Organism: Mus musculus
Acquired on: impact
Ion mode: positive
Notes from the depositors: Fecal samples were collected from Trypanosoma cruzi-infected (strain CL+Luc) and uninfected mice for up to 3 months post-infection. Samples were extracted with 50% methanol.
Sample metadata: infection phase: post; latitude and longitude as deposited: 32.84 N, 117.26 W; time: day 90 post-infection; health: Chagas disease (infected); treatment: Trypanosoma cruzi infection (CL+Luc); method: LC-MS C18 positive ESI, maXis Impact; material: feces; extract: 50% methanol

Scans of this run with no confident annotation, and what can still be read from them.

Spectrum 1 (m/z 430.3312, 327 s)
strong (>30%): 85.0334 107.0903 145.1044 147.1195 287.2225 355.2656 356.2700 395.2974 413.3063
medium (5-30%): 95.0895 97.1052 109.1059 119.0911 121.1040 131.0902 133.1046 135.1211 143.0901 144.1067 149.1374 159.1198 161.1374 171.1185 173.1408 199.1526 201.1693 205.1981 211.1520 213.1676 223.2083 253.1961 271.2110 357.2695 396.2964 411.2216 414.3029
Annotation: Neutral losses: NH3 to 413.3063. No confident formula. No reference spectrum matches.

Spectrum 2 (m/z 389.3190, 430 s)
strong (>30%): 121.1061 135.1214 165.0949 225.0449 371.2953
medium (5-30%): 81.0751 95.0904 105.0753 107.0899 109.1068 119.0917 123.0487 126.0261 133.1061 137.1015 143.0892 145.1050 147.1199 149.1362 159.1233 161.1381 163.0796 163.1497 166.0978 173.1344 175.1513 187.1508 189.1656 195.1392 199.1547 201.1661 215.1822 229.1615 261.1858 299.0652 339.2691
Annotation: No confident formula. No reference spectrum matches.

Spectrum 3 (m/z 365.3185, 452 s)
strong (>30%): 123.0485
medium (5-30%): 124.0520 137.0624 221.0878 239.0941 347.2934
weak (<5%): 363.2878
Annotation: Ion formula probably C25H42Na+. Another ion of the same compound would help confirm this. Some main peaks are unassigned, so the spectrum may be mixed.

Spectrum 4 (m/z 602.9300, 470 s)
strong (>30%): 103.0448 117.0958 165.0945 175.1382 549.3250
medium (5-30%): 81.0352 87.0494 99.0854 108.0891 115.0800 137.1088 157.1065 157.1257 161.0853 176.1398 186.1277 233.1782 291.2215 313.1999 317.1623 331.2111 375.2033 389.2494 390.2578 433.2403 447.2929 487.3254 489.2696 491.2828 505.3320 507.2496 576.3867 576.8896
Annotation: No confident formula. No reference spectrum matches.

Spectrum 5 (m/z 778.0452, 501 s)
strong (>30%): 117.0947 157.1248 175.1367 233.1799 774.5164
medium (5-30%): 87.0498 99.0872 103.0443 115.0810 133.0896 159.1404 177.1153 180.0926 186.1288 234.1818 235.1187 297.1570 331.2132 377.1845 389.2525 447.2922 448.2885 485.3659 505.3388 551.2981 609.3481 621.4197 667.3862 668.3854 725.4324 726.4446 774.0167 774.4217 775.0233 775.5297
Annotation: No confident formula. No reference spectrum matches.

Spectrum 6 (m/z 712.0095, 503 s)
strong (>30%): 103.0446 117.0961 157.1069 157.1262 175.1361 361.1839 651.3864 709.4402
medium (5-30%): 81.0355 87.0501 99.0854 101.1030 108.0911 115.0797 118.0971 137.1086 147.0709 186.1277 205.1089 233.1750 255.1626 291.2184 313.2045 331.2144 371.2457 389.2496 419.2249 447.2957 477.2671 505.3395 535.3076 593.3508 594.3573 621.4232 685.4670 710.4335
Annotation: No confident formula. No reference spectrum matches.

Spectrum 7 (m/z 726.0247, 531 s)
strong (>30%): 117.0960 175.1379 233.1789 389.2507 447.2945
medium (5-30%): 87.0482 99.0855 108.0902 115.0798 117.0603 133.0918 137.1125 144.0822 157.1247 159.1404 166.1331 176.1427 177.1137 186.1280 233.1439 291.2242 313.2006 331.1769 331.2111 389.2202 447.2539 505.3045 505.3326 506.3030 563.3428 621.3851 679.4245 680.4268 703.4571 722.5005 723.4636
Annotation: No confident formula. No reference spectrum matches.
